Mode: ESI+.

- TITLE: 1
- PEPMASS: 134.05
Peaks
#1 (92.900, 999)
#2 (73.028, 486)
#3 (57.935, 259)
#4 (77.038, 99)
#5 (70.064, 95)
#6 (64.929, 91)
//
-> Likely inorganic or metal-containing ion. A better scan would help confirm this. Estimated probability 0.78. Elutes at 190 s.

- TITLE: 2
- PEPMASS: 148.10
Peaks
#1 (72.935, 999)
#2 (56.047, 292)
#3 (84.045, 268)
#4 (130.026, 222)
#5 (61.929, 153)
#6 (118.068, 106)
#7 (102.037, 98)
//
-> Likely inorganic or metal-containing ion. A better scan would help confirm this. Estimated probability 0.78. Elutes at 190 s.

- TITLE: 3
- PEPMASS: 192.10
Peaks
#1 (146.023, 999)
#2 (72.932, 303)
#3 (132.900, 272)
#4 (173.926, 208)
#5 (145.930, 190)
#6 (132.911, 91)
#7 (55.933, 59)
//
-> Likely inorganic or metal-containing ion. A better scan would help confirm this. Estimated probability 0.78. Elutes at 190 s.

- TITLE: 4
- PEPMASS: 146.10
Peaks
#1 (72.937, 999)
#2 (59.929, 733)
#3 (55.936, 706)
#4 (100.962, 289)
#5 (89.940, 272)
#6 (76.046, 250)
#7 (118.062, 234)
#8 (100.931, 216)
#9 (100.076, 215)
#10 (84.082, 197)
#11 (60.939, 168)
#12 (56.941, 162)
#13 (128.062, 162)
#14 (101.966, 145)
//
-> Likely inorganic or metal-containing ion. A better scan would help confirm this. Estimated probability 0.78. Elutes at 190 s.

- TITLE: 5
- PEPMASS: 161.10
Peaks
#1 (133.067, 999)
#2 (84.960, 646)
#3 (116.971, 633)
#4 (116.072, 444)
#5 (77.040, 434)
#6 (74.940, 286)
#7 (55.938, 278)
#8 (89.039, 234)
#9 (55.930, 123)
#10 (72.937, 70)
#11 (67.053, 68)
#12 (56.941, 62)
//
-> Likely inorganic or metal-containing ion. A better scan would help confirm this. Estimated probability 0.78. Elutes at 190 s.

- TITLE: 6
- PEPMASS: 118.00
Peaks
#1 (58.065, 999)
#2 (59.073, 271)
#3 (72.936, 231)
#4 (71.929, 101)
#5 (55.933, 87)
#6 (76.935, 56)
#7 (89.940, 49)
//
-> Likely inorganic or metal-containing ion. A better scan would help confirm this. Estimated probability 0.78. Elutes at 191 s.

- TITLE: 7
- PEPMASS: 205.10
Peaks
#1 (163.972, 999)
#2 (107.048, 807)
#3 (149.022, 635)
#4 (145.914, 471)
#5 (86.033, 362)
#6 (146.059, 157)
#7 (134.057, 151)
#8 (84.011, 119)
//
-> Likely inorganic or metal-containing ion. A better scan would help confirm this. Estimated probability 0.78. Elutes at 191 s.

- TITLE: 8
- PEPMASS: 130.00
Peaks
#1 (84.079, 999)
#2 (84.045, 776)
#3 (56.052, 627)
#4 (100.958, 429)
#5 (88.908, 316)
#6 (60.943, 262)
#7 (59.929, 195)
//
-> Likely inorganic or metal-containing ion. A better scan would help confirm this. Estimated probability 0.78. Elutes at 191 s.

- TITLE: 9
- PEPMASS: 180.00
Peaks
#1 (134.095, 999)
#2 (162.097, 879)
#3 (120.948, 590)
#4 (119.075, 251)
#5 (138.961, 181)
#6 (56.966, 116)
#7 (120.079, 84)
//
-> Likely inorganic or metal-containing ion. A better scan would help confirm this. Estimated probability 0.78. Elutes at 191 s.

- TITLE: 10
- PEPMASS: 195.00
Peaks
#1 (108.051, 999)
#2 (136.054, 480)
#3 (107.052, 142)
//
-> Likely inorganic or metal-containing ion. A better scan would help confirm this. Estimated probability 0.78. Elutes at 191 s.

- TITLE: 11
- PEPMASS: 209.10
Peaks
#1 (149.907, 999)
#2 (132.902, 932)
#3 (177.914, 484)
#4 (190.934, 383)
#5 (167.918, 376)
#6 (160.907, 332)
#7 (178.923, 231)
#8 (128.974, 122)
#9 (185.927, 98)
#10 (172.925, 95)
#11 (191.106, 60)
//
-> Likely inorganic or metal-containing ion. Estimated probability 0.80. Elutes at 191 s.

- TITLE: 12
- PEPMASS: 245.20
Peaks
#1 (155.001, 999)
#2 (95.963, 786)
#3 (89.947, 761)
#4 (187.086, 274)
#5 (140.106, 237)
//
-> Likely inorganic or metal-containing ion. A better scan would help confirm this. Estimated probability 0.78. Elutes at 191 s.

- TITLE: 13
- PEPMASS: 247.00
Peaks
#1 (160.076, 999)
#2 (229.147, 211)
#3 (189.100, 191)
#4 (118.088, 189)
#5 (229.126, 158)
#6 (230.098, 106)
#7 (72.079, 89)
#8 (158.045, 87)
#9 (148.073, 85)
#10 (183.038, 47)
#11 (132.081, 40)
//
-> Likely inorganic or metal-containing ion. A better scan would help confirm this. Estimated probability 0.78. Elutes at 191 s.

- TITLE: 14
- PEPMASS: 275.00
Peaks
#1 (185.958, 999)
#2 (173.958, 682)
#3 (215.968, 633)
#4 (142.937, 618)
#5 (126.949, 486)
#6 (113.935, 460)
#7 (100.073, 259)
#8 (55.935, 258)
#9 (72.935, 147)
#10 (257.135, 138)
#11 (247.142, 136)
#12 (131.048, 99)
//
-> Likely inorganic or metal-containing ion. Estimated probability 0.80. Elutes at 192 s.

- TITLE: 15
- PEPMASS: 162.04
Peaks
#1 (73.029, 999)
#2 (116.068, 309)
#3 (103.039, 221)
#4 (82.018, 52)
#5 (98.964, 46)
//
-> Small ions: 103.039 C4H7O3+, 73.029 C3H5O2+. Elutes at 192 s.

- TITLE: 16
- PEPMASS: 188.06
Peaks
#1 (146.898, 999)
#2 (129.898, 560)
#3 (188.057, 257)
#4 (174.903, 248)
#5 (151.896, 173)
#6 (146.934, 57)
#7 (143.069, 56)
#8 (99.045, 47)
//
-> Likely inorganic or metal-containing ion. Estimated probability 0.80. Elutes at 192 s.

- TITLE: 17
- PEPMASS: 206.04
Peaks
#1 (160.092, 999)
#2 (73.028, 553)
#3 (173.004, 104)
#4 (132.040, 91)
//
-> Likely siloxane background ion. A better scan would help confirm this. Estimated probability 0.93. The spectrum may be mixed. Elutes at 192 s.

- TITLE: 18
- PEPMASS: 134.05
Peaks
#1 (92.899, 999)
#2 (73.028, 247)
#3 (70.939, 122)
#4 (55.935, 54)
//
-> Likely inorganic or metal-containing ion. A better scan would help confirm this. Estimated probability 0.78. Elutes at 192 s.

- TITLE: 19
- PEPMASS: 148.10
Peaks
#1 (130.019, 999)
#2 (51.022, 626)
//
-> Likely inorganic or metal-containing ion. A better scan would help confirm this. Estimated probability 0.78. The spectrum may be mixed. Elutes at 193 s.

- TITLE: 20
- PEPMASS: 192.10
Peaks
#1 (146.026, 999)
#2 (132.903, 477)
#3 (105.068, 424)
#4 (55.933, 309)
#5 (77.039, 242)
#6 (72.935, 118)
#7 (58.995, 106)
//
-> Likely inorganic or metal-containing ion. A better scan would help confirm this. Estimated probability 0.78. The spectrum may be mixed. Elutes at 193 s.

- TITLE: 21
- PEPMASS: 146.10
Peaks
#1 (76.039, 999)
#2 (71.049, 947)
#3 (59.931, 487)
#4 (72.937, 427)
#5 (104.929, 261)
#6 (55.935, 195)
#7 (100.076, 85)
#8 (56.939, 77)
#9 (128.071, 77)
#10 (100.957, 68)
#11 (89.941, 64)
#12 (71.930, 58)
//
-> Likely inorganic or metal-containing ion. A better scan would help confirm this. Estimated probability 0.78. Elutes at 193 s.

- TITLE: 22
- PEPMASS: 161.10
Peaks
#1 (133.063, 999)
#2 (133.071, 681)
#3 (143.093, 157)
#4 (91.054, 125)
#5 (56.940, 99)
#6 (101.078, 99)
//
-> Likely inorganic or metal-containing ion. A better scan would help confirm this. Estimated probability 0.78. Elutes at 193 s.

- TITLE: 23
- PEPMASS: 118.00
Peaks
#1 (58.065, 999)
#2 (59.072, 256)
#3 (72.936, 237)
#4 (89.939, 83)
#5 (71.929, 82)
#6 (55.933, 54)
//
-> Likely inorganic or metal-containing ion. A better scan would help confirm this. Estimated probability 0.78. Elutes at 193 s.

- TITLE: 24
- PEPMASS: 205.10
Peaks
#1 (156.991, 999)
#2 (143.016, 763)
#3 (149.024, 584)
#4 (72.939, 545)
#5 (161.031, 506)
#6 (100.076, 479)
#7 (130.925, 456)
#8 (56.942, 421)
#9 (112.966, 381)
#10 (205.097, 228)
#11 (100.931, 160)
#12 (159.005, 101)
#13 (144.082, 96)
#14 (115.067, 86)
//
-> Likely inorganic or metal-containing ion. A better scan would help confirm this. Estimated probability 0.78. Elutes at 193 s.

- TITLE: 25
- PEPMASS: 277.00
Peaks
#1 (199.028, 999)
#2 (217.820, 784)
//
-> Likely inorganic or metal-containing ion. A better scan would help confirm this. Estimated probability 0.78. Elutes at 193 s.

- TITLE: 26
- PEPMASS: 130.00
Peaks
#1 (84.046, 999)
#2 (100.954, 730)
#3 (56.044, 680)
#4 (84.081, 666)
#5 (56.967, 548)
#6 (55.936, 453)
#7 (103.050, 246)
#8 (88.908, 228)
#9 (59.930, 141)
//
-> Likely inorganic or metal-containing ion. A better scan would help confirm this. Estimated probability 0.78. Elutes at 194 s.

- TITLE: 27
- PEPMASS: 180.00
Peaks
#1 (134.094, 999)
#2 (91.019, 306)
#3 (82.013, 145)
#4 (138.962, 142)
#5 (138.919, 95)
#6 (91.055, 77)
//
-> Likely inorganic or metal-containing ion. A better scan would help confirm this. Estimated probability 0.78. Elutes at 194 s.

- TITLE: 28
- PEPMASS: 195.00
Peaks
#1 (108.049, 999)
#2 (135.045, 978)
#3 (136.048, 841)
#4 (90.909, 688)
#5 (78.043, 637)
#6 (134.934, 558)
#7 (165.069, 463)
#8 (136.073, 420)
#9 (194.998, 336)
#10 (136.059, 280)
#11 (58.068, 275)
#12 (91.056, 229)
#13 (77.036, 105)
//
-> Likely inorganic or metal-containing ion. A better scan would help confirm this. Estimated probability 0.78. Elutes at 194 s.

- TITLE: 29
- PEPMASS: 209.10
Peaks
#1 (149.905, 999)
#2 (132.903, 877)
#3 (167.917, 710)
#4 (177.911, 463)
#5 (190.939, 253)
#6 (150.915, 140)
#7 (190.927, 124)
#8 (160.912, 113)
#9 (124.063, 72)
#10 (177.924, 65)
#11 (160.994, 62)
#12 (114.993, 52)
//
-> Likely inorganic or metal-containing ion. Estimated probability 0.80. Elutes at 194 s.

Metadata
Organism or sample type: Mus musculus
MS platform: ABI Sciex 5600 TripleTOF
Treatment: none (chow diet)
Material: serum
Genotype: Ahr heterozygous (Ahr+/-)
Sample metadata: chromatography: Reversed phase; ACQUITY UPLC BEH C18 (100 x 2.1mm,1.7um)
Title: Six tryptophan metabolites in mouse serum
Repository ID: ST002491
